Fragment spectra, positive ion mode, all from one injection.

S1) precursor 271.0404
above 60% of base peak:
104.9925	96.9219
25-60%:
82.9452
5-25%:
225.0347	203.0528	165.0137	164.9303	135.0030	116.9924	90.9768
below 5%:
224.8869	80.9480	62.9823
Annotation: Precursor loses CH2O2 to 225.0347, C6H12O6 to 90.9768. tR 38 s.

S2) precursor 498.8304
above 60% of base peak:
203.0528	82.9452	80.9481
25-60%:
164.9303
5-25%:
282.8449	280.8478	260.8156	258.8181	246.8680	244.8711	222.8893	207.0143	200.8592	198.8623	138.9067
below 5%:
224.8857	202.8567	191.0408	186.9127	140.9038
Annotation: Likely inorganic or metal-containing ion. Estimated probability 0.80. tR 41 s.

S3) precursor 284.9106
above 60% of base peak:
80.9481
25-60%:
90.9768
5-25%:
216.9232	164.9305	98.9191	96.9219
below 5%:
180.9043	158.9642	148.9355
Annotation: Likely inorganic or metal-containing ion. Estimated probability 0.80. tR 38 s.

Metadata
Organism or sample type: Mus musculus
Mass spectrometer: Q Exactive
Study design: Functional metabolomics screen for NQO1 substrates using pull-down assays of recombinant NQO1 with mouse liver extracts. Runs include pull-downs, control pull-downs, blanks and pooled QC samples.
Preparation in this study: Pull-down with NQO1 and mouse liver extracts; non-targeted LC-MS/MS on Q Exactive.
Sample metadata: material: liver extract
Project: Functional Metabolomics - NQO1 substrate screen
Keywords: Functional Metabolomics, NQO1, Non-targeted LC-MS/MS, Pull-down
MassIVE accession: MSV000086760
